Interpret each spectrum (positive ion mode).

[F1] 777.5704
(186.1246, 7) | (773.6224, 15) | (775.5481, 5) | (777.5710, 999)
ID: Ion formula probably C40H82NaO12+. This ion alone may not settle the call. It comes off at 8.2 min.

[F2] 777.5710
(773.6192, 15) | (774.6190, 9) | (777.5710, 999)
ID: The ion is C40H82NaO12+. This ion alone may not settle the call. It comes off at 8.2 min.

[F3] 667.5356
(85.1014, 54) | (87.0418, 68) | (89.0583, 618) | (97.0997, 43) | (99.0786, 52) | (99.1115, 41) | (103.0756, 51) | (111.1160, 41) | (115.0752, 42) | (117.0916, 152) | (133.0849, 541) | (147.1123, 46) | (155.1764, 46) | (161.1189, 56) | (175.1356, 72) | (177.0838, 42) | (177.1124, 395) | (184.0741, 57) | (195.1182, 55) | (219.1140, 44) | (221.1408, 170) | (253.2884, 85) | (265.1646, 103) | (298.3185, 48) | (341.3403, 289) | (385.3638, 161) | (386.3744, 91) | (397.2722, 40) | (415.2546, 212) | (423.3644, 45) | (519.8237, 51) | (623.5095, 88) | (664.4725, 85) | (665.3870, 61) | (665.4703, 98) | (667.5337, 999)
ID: Fragment formulas: 623.5095 C34H71O9+, 341.3403 C22H45O2+, 265.1646 C12H25O6+, 253.2884 C18H37+, 117.0916 C6H13O2+, 85.1014 C6H13+. Ion formula probably C36H75O10+. It comes off at 8.3 min.

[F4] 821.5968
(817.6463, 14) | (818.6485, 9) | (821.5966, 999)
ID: Ion formula probably C42H86NaO13+. This ion alone may not settle the call. It comes off at 8.2 min.

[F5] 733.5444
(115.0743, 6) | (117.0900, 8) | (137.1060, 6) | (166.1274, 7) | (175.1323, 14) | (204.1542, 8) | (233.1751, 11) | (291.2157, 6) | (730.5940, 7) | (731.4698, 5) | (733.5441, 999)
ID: Ion formula probably C38H78NaO11+. This ion alone may not settle the call. It comes off at 8.2 min.

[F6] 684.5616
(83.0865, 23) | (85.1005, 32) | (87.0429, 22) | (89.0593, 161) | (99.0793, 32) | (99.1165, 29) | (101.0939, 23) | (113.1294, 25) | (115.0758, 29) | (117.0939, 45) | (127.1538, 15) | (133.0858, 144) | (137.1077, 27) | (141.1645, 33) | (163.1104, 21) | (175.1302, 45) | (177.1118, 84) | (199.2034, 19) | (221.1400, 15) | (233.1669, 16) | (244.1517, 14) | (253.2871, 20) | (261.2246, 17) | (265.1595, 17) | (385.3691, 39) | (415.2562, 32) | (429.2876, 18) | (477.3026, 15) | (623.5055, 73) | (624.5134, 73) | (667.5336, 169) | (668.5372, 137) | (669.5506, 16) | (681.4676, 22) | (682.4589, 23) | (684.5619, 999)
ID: Precursor loses NH3 to 667.5336. C36H78NO10+; most likely C36H74O10 as [M+NH4]+. No structure assigned. A better scan would help confirm this. It comes off at 8.3 min.
Chance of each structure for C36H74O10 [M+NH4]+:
- CCCCCCCCCCCCCCCCCCOCCOCCOCCOCCOCCOCCOCCOCCOCCO: 0.34
- none of these: 0.66

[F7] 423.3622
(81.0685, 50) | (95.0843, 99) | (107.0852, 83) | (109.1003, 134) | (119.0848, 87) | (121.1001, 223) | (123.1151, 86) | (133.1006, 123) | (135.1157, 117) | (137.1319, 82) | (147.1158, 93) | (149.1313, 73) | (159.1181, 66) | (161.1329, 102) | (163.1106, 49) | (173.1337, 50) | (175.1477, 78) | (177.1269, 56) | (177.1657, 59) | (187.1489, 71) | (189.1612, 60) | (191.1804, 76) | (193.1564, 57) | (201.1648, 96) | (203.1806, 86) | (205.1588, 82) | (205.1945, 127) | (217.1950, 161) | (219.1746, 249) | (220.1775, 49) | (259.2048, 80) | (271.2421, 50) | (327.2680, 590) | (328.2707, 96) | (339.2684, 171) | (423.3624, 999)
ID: C30H47O+; most likely C30H46O as [M+H]+. No structure assigned. It comes off at 8.2 min.

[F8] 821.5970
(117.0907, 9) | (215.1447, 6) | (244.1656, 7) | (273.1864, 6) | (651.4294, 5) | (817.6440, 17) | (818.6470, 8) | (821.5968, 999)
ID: Ion formula probably C42H86NaO13+. This ion alone may not settle the call. It comes off at 8.2 min.

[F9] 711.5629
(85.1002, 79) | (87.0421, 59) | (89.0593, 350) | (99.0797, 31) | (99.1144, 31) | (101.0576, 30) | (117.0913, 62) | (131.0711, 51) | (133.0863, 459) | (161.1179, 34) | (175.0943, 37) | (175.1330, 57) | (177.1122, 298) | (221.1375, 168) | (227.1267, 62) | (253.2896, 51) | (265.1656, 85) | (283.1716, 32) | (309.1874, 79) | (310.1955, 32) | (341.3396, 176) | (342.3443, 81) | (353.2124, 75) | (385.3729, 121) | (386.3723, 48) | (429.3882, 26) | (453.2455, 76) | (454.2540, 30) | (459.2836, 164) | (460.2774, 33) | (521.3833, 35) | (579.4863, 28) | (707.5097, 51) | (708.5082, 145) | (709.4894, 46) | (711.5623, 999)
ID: Assigned ions: 341.3396 C22H45O2+, 227.1267 C12H19O4+, 85.1002 C6H13+. C38H79O11+; most likely C38H78O11 as [M+H]+. No structure assigned. It comes off at 8.2 min.
Chance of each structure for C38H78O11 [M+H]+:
- CCCCCCCCCCCCCCCCCCOCCOCCOCCOCCOCCOCCOCCOCCOCCOCCO: 0.44
- none of these: 0.56

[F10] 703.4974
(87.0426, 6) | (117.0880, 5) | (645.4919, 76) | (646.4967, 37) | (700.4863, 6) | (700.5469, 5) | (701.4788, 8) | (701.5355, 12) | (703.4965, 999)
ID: Ion formula probably C36H72NaO11+. It comes off at 8.2 min.
Chance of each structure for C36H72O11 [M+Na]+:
- CCCCCCCCCCCCCCCCCCOCCOCCOCCOCCOCCOCCOCCOCCOCC(=O)O: 0.51
- none of these: 0.49

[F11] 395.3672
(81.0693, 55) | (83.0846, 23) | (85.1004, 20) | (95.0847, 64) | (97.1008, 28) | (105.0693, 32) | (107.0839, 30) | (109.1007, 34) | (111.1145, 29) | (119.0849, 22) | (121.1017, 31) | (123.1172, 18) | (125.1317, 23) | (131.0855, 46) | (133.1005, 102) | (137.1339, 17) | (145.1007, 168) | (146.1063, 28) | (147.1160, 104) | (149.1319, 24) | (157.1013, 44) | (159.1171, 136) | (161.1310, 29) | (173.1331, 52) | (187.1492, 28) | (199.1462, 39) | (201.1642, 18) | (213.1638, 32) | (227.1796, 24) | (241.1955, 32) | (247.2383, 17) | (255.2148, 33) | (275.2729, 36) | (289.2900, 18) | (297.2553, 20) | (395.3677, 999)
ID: Ion formula probably C29H47+. It comes off at 8.3 min.
Chance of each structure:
- Ikshusterol, CCC(CCC(C)C1CCC2C3C(O)C=C4CC(O)CCC4(C)C3CCC12C)C(C)C as [M+H-2H2O]+: 0.19
- Stigmast-4-ene-3,6-diol, CCC(CCC(C)C1CCC2C3CC(O)C4=CC(O)CCC4(C)C3CCC12C)C(C)C as [M+H-2H2O]+: 0.04
- CCC(CCC(C)C1CCC2C3C=CC4=CC=CCC4(C)C3CCC12C)C(C)C as [M+H]+: 0.04
- none of these: 0.73

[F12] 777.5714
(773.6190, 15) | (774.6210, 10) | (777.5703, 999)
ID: Ion formula probably C40H82NaO12+. This ion alone may not settle the call. It comes off at 8.2 min.

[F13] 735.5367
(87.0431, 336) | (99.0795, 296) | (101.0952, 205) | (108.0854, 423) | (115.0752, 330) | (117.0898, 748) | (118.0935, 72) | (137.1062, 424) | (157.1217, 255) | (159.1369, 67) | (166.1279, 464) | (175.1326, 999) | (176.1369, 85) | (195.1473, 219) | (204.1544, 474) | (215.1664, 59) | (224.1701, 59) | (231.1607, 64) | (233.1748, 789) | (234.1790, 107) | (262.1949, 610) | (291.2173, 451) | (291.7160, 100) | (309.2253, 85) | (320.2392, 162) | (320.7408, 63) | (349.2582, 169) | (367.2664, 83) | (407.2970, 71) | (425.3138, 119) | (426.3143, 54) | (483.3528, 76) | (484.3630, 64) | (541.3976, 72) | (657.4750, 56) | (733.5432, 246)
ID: Small ions: 157.1217 C9H17O2+, 137.1062 C8H13N2+, 115.0752 C6H11O2+, 87.0431 C4H7O2+. No confident formula. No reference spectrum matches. It comes off at 8.2 min.

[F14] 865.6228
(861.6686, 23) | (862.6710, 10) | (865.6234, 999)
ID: Ion formula probably C44H90NaO14+. This ion alone may not settle the call. It comes off at 8.2 min.

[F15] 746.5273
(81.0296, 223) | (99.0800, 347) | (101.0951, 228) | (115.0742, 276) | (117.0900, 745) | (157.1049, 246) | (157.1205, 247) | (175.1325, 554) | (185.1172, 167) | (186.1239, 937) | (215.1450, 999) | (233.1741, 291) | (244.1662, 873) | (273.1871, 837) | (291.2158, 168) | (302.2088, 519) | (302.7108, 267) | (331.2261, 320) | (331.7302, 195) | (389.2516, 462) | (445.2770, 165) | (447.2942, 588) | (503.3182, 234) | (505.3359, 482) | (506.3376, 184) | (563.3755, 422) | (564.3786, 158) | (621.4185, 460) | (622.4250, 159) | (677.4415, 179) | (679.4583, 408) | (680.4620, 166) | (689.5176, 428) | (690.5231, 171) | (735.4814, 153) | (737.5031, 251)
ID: Small ions: 99.0800 C6H11O+. No confident formula. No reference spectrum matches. It comes off at 8.2 min.
